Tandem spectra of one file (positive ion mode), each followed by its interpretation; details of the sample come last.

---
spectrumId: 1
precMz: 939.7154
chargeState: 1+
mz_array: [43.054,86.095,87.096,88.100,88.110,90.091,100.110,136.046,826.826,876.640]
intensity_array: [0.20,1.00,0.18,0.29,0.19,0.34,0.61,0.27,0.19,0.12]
Low-mass fragments fit 90.091 C4H12NO+, 43.054 C3H7+.

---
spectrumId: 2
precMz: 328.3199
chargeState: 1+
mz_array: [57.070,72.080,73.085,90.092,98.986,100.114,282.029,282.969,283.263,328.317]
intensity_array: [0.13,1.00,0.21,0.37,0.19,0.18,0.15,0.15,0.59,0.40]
Ion formula probably C20H42NO2+. The call may need more than this one scan.
Peak assignments: 57.070 C4H9+; 72.080 C4H10N+; 90.092 C4H12NO+; 283.263 C18H35O2+ loss of C2H7N; 328.317 C20H42NO2+ (precursor)
Possible structures for C20H41NO2 [M+H]+ (probability): 1-(dimethylamino)ethyl hexadecanoate, CCCCCCCCCCCCCCCC(=O)OC(C)N(C)C (0.13); 2-(dimethylamino)ethyl hexadecanoate, CCCCCCCCCCCCCCCC(=O)OCCN(C)C (0.10); something else (0.77)

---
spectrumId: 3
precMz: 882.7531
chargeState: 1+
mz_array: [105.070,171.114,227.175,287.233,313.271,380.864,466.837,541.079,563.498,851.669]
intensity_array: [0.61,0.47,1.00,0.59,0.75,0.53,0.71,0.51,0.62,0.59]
Ion formula probably C56H100NO6+. Some main peaks are unassigned, so the spectrum may be mixed.

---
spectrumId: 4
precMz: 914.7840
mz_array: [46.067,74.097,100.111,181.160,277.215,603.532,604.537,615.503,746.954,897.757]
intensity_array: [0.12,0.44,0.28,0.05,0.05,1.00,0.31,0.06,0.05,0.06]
Low-mass fragments fit 100.111 C6H14N+, 74.097 C4H12N+.

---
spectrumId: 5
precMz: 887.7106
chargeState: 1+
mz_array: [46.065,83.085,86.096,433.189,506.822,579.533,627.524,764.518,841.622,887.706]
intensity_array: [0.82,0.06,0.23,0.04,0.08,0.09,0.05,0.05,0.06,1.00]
Low-mass fragments fit 86.096 C5H12N+, 83.085 C6H11+, 46.065 C2H8N+. Commonly read as 86.096 (leucine or isoleucine immonium), though other structures fit.

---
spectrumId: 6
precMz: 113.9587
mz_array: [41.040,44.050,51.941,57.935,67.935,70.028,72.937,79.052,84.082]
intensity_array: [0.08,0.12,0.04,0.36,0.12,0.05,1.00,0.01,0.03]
Likely inorganic or metal-containing ion.

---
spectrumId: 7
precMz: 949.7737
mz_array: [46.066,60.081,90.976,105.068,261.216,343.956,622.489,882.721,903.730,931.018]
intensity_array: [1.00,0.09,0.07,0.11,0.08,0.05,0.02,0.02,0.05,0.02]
Low-mass fragments fit 60.081 C3H10N+, 46.066 C2H8N+.

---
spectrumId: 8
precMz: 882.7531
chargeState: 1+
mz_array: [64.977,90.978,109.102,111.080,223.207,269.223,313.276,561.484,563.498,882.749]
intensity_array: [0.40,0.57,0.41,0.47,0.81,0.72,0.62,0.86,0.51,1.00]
The ion is C56H100NO6+.

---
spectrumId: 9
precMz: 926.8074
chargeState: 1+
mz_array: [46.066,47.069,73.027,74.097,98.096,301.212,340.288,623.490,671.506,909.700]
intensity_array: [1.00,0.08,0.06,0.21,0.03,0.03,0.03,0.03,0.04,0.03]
Low-mass fragments fit 74.097 C4H12N+, 46.066 C2H8N+.

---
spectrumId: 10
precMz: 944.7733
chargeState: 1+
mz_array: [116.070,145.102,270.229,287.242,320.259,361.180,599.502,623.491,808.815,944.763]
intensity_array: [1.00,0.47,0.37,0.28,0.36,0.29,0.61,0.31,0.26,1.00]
Low-mass fragments fit 116.070 C5H10NO2+.

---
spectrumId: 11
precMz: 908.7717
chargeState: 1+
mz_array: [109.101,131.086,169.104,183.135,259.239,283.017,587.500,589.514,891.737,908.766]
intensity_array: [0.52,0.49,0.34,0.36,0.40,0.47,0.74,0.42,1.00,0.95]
Low-mass fragments fit 131.086 C10H11+, 109.101 C8H13+.

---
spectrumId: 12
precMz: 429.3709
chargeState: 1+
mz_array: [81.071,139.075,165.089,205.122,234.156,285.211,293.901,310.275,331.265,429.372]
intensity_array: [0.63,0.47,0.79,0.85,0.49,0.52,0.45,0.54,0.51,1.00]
Ion formula probably C29H49O2+. Some main peaks are unassigned, so the spectrum may be mixed.

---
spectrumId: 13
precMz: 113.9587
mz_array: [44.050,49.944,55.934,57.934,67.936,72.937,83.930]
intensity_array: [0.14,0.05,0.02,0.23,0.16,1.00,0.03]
Likely inorganic or metal-containing ion.

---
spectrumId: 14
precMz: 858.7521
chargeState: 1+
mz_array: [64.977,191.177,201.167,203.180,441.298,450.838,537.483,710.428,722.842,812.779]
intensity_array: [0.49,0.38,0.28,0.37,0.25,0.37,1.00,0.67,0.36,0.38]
Ion formula probably C54H100NO6+. Some main peaks are unassigned, so the spectrum may be mixed.

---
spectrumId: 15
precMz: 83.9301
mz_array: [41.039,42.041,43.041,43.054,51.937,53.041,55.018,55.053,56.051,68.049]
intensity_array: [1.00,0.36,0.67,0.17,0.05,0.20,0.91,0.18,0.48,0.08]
Unknown.

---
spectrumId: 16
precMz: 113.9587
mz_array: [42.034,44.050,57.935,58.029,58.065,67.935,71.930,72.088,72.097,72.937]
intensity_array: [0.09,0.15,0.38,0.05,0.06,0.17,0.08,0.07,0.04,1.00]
Likely inorganic or metal-containing ion.

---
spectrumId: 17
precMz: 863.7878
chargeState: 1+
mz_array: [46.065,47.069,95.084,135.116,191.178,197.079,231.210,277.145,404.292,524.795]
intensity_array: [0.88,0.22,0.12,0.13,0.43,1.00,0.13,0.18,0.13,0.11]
Low-mass fragments fit 135.116 C10H15+, 46.065 C2H8N+.

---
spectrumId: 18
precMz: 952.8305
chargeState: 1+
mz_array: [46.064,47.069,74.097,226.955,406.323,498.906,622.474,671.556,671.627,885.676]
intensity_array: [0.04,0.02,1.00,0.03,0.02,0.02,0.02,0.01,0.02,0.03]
Ion formula probably C61H110NO6+.

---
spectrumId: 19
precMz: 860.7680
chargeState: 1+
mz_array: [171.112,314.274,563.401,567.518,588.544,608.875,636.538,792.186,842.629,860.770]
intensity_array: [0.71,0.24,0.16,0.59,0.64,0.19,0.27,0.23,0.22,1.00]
Ion formula probably C54H102NO6+.

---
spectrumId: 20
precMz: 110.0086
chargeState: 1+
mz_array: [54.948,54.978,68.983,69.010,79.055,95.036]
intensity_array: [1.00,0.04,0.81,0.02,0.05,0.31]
Likely inorganic or metal-containing ion.

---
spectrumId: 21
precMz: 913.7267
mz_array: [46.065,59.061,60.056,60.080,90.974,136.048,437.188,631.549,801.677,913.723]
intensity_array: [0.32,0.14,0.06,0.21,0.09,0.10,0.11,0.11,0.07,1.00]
Ion formula probably C60H97O6+.

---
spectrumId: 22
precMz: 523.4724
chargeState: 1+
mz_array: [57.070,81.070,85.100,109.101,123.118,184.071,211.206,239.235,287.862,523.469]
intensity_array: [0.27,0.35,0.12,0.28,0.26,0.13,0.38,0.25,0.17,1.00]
Low-mass fragments fit 109.101 C8H13+, 85.100 C6H13+, 81.070 C6H9+, 57.070 C4H9+. Formula candidates: C33H63O4+ 0.35.

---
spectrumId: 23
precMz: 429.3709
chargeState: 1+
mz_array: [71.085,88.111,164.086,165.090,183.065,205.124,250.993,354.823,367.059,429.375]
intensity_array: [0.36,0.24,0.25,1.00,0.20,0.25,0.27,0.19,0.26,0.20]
The ion is C29H49O2+.

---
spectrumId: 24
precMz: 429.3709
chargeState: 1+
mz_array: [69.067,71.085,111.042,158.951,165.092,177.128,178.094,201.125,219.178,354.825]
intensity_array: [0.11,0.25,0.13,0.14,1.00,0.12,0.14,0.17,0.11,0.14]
Ion formula probably C29H49O2+.
Peak assignments: 71.085 C5H11+; 165.092 C10H13O2+; 177.128 C12H17O+

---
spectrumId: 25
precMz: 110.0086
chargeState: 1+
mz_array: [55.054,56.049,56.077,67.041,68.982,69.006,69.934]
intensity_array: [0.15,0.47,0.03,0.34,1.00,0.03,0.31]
Unassigned.

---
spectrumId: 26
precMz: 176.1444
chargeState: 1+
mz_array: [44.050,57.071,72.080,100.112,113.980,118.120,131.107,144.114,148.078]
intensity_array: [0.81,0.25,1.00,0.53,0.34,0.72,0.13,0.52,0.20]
Low-mass fragments fit 72.080 C4H10N+, 44.050 C2H6N+.

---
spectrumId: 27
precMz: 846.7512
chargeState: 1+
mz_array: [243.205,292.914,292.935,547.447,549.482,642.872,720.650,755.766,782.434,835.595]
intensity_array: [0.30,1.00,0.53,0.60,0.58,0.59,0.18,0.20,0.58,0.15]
The ion is C53H100NO6+. Some main peaks are unassigned, so the spectrum may be mixed.

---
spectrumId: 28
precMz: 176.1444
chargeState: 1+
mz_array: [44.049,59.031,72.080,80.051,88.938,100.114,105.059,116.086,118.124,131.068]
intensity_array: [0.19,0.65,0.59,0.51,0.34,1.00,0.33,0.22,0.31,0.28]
Low-mass fragments fit 72.080 C4H10N+, 44.049 C2H6N+.

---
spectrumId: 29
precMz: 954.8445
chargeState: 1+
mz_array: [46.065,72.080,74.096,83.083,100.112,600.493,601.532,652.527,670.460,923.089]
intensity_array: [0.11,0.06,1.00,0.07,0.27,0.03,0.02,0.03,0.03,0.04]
Low-mass fragments fit 100.112 C6H14N+, 74.096 C4H12N+, 72.080 C4H10N+, 46.065 C2H8N+.

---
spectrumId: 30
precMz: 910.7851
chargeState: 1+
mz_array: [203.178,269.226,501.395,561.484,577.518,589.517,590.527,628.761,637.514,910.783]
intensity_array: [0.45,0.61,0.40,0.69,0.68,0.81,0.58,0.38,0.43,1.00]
The ion is C58H104NO6+.

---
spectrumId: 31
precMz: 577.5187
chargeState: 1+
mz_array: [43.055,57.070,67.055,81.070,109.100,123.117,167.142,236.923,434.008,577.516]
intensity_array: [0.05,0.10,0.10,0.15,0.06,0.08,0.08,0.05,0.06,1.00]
Ion formula probably C37H69O4+. This scan alone may not settle the call.
Peak assignments: 43.055 C3H7+; 57.070 C4H9+; 67.055 C5H7+; 81.070 C6H9+; 123.117 C9H15+; 167.142 C11H19O+; 577.516 C37H69O4+ (precursor)

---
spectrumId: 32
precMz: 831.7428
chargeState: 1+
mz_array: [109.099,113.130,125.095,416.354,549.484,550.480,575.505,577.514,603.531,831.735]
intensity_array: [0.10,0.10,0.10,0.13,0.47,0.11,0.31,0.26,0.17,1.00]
No confident match or formula.

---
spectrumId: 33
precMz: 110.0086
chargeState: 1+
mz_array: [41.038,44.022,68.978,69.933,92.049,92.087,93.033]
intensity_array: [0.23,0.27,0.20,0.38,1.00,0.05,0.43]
No annotation.

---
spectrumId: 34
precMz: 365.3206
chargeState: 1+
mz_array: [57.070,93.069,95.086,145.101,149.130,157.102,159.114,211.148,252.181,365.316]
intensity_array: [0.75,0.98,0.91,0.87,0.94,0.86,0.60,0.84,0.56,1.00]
Low-mass fragments fit 145.101 C11H13+, 95.086 C7H11+, 93.069 C7H9+, 57.070 C4H9+.

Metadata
Species: Homo sapiens
MS platform: 6545 Q-TOF LC/MS
Study: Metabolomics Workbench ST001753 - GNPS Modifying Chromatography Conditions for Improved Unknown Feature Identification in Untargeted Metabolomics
